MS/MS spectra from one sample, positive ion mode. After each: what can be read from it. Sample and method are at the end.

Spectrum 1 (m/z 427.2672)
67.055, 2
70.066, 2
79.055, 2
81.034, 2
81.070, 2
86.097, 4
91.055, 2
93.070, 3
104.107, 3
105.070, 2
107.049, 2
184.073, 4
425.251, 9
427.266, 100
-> By mass alone: 107.049 C7H7O+, 105.070 C8H9+, 104.107 C5H14NO+, 93.070 C7H9+, 91.055 C7H7+, 86.097 C5H12N+, 81.070 C6H9+, 81.034 C5H5O+, 79.055 C6H7+, 70.066 C4H8N+, 67.055 C5H7+. RT 2.5 min.

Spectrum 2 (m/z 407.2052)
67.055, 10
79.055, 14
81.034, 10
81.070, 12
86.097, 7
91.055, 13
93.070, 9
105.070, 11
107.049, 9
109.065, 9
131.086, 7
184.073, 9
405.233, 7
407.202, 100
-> By mass alone: 131.086 C10H11+, 109.065 C7H9O+, 107.049 C7H7O+, 105.070 C8H9+, 93.070 C7H9+, 91.055 C7H7+, 86.097 C5H12N+, 81.070 C6H9+, 81.034 C5H5O+, 79.055 C6H7+, 67.055 C5H7+. RT 2.5 min.

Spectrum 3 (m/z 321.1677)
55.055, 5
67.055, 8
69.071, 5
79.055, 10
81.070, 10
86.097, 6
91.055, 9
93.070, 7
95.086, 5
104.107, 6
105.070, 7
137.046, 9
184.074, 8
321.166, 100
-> By mass alone: 105.070 C8H9+, 104.107 C5H14NO+, 95.086 C7H11+, 93.070 C7H9+, 91.055 C7H7+, 86.097 C5H12N+, 81.070 C6H9+, 79.055 C6H7+, 69.071 C5H9+, 67.055 C5H7+, 55.055 C4H7+. RT 2.5 min.

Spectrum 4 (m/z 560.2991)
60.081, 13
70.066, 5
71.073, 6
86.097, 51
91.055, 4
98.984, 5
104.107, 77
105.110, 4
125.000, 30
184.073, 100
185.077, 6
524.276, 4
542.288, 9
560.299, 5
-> By mass alone: 104.107 C5H14NO+, 86.097 C5H12N+, 60.081 C3H10N+. RT 2.5 min.

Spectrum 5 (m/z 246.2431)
55.055, 6 C4H7+ (C10H25NO2 lost)
57.071, 7 C4H9+ (C10H23NO2 lost)
67.055, 6 C5H7+ (C9H25NO2 lost)
69.070, 5 C5H9+ (C9H23NO2 lost)
70.066, 10
79.055, 6 C6H7+ (C8H25NO2 lost)
81.070, 7 C6H9+ (C8H23NO2 lost)
88.076, 14
91.055, 6
106.087, 9
124.087, 28
227.183, 6
228.232, 6 C14H30NO+ (H2O lost)
246.242, 100 precursor
-> Ion formula C14H32NO2+; adduct and structure open. RT 2.5 min.

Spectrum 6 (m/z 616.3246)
60.081, 15 C3H10N+
70.066, 4 C4H8N+
71.073, 6
84.081, 4
86.097, 55 C5H12N+
98.984, 4 H4O4P+
104.107, 79 C5H14NO+
105.111, 4
125.000, 29 C2H6O4P+
184.073, 100 C5H15NO4P+
185.077, 5
598.313, 4 C30H49NO9P+ (H2O lost)
616.323, 9 precursor
-> Tentatively the lipid LPC 22:6;O3 (C30H50NO10P, [M+H]+). RT 2.5 min.

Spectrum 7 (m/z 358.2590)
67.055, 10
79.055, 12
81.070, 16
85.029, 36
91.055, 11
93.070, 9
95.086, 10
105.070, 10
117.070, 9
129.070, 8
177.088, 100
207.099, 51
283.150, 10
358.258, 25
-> Ion formula C19H36NO5+; adduct and structure open. A better scan would help confirm this. Some main peaks are unassigned, so the spectrum may be mixed. RT 2.5 min.

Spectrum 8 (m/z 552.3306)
60.081, 11 C3H10N+
71.074, 4
86.097, 43 C5H12N+
98.984, 4
104.107, 49 C5H14NO+
125.000, 24 C2H6O4P+
184.073, 100 C5H15NO4P+
185.077, 5
534.319, 6 C26H49NO8P+ (H2O lost)
552.330, 9 precursor
-> Tentatively the lipid LPC 18:2;O2 (C26H50NO9P, [M+H]+). RT 2.5 min.

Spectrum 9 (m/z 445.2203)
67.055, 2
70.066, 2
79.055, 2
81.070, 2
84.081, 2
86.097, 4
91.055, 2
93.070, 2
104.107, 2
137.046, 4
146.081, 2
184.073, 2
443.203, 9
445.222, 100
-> By mass alone: 146.081 C6H12NO3+, 104.107 C5H14NO+, 93.070 C7H9+, 91.055 C7H7+, 86.097 C5H12N+, 84.081 C5H10N+, 81.070 C6H9+, 79.055 C6H7+, 70.066 C4H8N+, 67.055 C5H7+. RT 2.5 min.

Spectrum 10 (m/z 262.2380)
57.071, 11 C4H9+
67.055, 10 C5H7+ (C9H25NO3 lost)
74.060, 11 C3H8NO+ (C11H24O2 lost)
79.055, 13 C6H7+ (C8H25NO3 lost)
81.070, 17 C6H9+ (C8H23NO3 lost)
88.076, 30 C4H10NO+ (C10H22O2 lost)
91.055, 35 C7H7+ (C7H25NO3 lost)
93.070, 12 C7H9+ (C7H23NO3 lost)
105.070, 13 C8H9+ (C6H23NO3 lost)
107.049, 11
131.086, 11
137.046, 10
214.216, 39 C13H28NO+ (CH4O2 lost)
262.237, 100 precursor
-> [M+H]+ of C14H31NO3; a weak lead is N,N-bis(2-hydroxyethyl)decan-1-amine oxide, CCCCCCCCCC[N+]([O-])(CCO)CCO or something close to it. A better scan would help confirm this. RT 2.5 min.
Chance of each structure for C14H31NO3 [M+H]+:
  N,N-bis(2-hydroxyethyl)decan-1-amine oxide, CCCCCCCCCC[N+]([O-])(CCO)CCO, p=0.56
  not listed, p=0.44

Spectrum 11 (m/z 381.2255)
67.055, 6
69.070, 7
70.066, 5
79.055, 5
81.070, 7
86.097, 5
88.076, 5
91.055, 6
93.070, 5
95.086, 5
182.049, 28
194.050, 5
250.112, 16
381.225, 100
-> By mass alone: 95.086 C7H11+, 93.070 C7H9+, 91.055 C7H7+, 88.076 C4H10NO+, 86.097 C5H12N+, 81.070 C6H9+, 79.055 C6H7+, 70.066 C4H8N+, 69.070 C5H9+, 67.055 C5H7+. RT 2.5 min.

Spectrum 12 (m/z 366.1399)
67.055, 6 C5H7+
79.055, 7 C6H7+
81.070, 7 C6H9+
91.055, 6 C7H7+
93.070, 6 C7H9+
96.045, 14 C5H6NO+
126.055, 11 C6H8NO2+
138.055, 100 C7H8NO2+
139.058, 7
144.065, 6 C6H10NO3+
168.065, 29 C8H10NO3+ (C6H14O7 lost)
186.076, 9 C8H12NO4+ (C6H12O6 lost)
204.087, 11 C8H14NO5+ (C6H10O5 lost)
366.140, 10 precursor
-> [M+H-H2O]+ of C14H25NO11; probably Glycan Lacto-N-biose, CC(=O)NC1C(O)OC(CO)C(O)C1OC1OC(CO)C(O)C(O)C1O or a near isomer. Likely class: Organooxygen compounds. RT 2.5 min.
Chance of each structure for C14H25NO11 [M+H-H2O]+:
  Gal.beta.1-4GlcNAc, CC(=O)NC1C(O)OC(CO)C(OC2OC(CO)C(O)C(O)C2O)C1O, p=0.15
  Glycan Lacto-N-biose, CC(=O)NC1C(O)OC(CO)C(O)C1OC1OC(CO)C(O)C(O)C1O, p=0.06
  beta-Galf-(1->4)-GlcpNAc, CC(=O)NC1C(O)OC(CO)C(OC2OC(C(O)CO)C(O)C2O)C1O, p=0.05
  not listed, p=0.74

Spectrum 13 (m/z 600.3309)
60.081, 14 C3H10N+
71.074, 6
86.097, 50 C5H12N+
98.984, 4 H4O4P+
104.107, 61 C5H14NO+
105.111, 3
125.000, 27 C2H6O4P+
184.073, 100 C5H15NO4P+
185.077, 5
582.318, 5 C30H49NO8P+ (H2O lost)
600.331, 5 precursor
-> Ion C30H51NO9P+, likely [M+H]+ of C30H50NO9P; structure open. Likely class: Glycerophospholipids. RT 2.6 min.

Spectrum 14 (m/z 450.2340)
55.055, 17 C4H7+
67.055, 10 C5H7+
83.050, 26 C5H7O+
86.097, 15
104.107, 18
111.044, 35 C6H7O2+
137.046, 29
155.070, 100 C8H11O3+
173.081, 16 C8H13O4+
184.073, 30 C9H12O4+•
217.106, 11
433.206, 90 C20H33O10+ (NH3 lost)
434.210, 22
448.239, 39
-> Ion C20H36NO10+, likely [M+NH4]+ of C20H32O10; structure open. A better scan would help confirm this. RT 2.6 min.
Chance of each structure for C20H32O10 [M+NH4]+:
  1,4,7,14,17,20-hexaoxacyclohexacosane-8,13,21,26-tetrone, O=C1CCCCC(=O)OCCOCCOC(=O)CCCCC(=O)OCCOCCO1, p=0.27
  not listed, p=0.73

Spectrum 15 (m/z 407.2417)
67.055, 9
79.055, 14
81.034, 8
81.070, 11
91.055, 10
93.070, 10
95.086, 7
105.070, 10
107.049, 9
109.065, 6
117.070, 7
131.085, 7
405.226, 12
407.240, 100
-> By mass alone: 131.085 C10H11+, 117.070 C9H9+, 109.065 C7H9O+, 107.049 C7H7O+, 105.070 C8H9+, 95.086 C7H11+, 93.070 C7H9+, 91.055 C7H7+, 81.070 C6H9+, 81.034 C5H5O+, 79.055 C6H7+, 67.055 C5H7+. RT 2.6 min.

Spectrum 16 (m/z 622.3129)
60.081, 8 C3H10N+
70.066, 13 C4H8N+
71.074, 7
72.081, 6 C4H10N+
84.081, 12 C5H10N+
86.097, 49 C5H12N+
104.107, 100 C5H14NO+
125.000, 9
146.982, 10 C2H5NaO4P+
184.073, 34
439.245, 12
563.238, 33 C27H41NaO9P+ (C3H9N lost)
564.241, 9
622.310, 8 precursor
-> Tentatively the lipid PC 22:5;O (C30H50NO9P, [M+Na]+). RT 2.6 min.

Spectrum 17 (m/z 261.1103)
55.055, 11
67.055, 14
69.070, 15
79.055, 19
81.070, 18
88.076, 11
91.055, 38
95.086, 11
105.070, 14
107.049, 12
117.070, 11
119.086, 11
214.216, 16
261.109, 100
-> By mass alone: 119.086 C9H11+, 117.070 C9H9+, 105.070 C8H9+, 95.086 C7H11+, 91.055 C7H7+, 88.076 C4H10NO+, 81.070 C6H9+, 79.055 C6H7+, 69.070 C5H9+, 67.055 C5H7+, 55.055 C4H7+. RT 2.6 min.

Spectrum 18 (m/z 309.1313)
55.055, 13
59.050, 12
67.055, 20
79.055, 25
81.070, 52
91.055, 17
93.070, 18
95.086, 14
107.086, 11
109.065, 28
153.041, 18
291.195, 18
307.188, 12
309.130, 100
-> By mass alone: 109.065 C7H9O+, 107.086 C8H11+, 95.086 C7H11+, 93.070 C7H9+, 91.055 C7H7+, 81.070 C6H9+, 79.055 C6H7+, 67.055 C5H7+, 59.050 C3H7O+, 55.055 C4H7+. RT 2.6 min.

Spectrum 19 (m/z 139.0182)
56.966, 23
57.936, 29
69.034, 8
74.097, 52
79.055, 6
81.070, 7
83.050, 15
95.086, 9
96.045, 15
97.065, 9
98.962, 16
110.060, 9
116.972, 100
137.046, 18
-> Reads as inorganic or metal-containing ion. A better scan would help confirm this. RT 2.6 min.

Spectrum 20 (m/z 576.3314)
60.081, 13 C3H10N+
67.055, 7 C5H7+
79.055, 7 C6H7+
86.097, 49 C5H12N+
91.055, 8 C7H7+
93.070, 5 C7H9+
98.984, 9 H4O4P+
104.107, 71 C5H14NO+
105.070, 5 C8H9+
125.000, 26 C2H6O4P+
184.073, 100 C5H15NO4P+
185.077, 5
558.321, 5 C28H49NO8P+ (H2O lost)
576.330, 7 precursor
-> Ion C28H51NO9P+, likely [M+H]+ of C28H50NO9P; structure open. Likely class: Glycerophospholipids. RT 2.6 min.

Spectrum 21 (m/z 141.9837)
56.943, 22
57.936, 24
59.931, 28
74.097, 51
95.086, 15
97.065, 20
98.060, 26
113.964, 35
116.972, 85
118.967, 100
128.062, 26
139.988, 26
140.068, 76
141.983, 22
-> Reads as inorganic or metal-containing ion. A better scan would help confirm this. RT 2.6 min.

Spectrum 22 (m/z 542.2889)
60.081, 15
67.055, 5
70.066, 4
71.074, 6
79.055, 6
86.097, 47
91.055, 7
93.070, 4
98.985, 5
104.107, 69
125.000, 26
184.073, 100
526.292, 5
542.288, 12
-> By mass alone: 104.107 C5H14NO+, 91.055 C7H7+, 86.097 C5H12N+, 79.055 C6H7+, 67.055 C5H7+, 60.081 C3H10N+. Ranked ion formulas (unconfirmed): C27H45NO8P+, score 0.37. RT 2.6 min.

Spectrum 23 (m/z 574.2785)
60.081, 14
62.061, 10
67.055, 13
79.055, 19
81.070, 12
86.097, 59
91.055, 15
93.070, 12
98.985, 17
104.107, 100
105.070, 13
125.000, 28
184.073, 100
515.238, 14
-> By mass alone: 105.070 C8H9+, 104.107 C5H14NO+, 93.070 C7H9+, 91.055 C7H7+, 86.097 C5H12N+, 81.070 C6H9+, 79.055 C6H7+, 67.055 C5H7+, 62.061 C2H8NO+, 60.081 C3H10N+. RT 2.6 min.

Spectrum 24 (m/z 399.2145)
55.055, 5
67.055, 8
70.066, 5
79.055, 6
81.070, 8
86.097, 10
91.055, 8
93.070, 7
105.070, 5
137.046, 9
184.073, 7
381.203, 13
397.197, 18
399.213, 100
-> By mass alone: 105.070 C8H9+, 93.070 C7H9+, 91.055 C7H7+, 86.097 C5H12N+, 81.070 C6H9+, 79.055 C6H7+, 70.066 C4H8N+, 67.055 C5H7+, 55.055 C4H7+. RT 2.6 min.

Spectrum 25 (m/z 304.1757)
55.055, 5 C4H7+
67.055, 9 C5H7+
69.034, 10 C4H5O+
79.055, 8 C6H7+
81.070, 9 C6H9+
85.029, 8 C4H5O2+
86.097, 5
91.055, 9 C7H7+
93.070, 7 C7H9+
95.086, 7 C7H11+
105.070, 6 C8H9+ (C6H17NO6 lost)
113.060, 100 C6H9O2+ (C8H17NO4 lost)
114.063, 5
131.086, 5 C10H11+ (C4H15NO6 lost)
-> Ion C14H26NO6+, likely [M+NH4]+ of C14H22O6; structure open. A better scan would help confirm this. RT 2.6 min.
Chance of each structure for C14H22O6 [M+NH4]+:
  C=C(C)C(=O)OCCOCCOCCOC(=O)C(=C)C, p=0.45
  not listed, p=0.55

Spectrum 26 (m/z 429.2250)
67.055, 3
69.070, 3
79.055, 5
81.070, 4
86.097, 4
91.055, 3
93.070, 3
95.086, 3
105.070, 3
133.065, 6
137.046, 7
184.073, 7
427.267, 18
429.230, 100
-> By mass alone: 105.070 C8H9+, 95.086 C7H11+, 93.070 C7H9+, 91.055 C7H7+, 86.097 C5H12N+, 81.070 C6H9+, 79.055 C6H7+, 69.070 C5H9+, 67.055 C5H7+. RT 2.6 min.

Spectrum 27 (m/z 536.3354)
60.081, 12 C3H10N+
71.073, 4
86.097, 43 C5H12N+
98.984, 3
104.107, 59 C5H14NO+
105.111, 3
125.000, 25 C2H6O4P+
184.073, 100 C5H15NO4P+
185.077, 6
518.324, 19 C26H49NO7P+ (H2O lost)
519.327, 5
-> Ion C26H51NO8P+, likely [M+H]+ of C26H50NO8P; structure open. Likely class: Glycerophospholipids. RT 2.6 min.

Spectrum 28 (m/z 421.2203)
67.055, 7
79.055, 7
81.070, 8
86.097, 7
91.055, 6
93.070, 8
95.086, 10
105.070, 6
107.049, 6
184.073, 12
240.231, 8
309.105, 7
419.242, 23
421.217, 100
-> By mass alone: 105.070 C8H9+, 95.086 C7H11+, 93.070 C7H9+, 91.055 C7H7+, 86.097 C5H12N+, 81.070 C6H9+, 79.055 C6H7+, 67.055 C5H7+. RT 2.6 min.

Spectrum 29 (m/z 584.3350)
60.081, 14 C3H10N+
71.074, 5
86.097, 49 C5H12N+
98.984, 4 H4O4P+
104.107, 64 C5H14NO+
105.111, 4
125.000, 28 C2H6O4P+
184.073, 100 C5H15NO4P+
185.077, 6
566.323, 10 C30H49NO7P+ (H2O lost)
567.327, 3
-> Tentatively the lipid LPC 22:6;O (C30H50NO8P, [M+H]+). RT 2.6 min.

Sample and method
Acquired on: Q Exactive
Preparation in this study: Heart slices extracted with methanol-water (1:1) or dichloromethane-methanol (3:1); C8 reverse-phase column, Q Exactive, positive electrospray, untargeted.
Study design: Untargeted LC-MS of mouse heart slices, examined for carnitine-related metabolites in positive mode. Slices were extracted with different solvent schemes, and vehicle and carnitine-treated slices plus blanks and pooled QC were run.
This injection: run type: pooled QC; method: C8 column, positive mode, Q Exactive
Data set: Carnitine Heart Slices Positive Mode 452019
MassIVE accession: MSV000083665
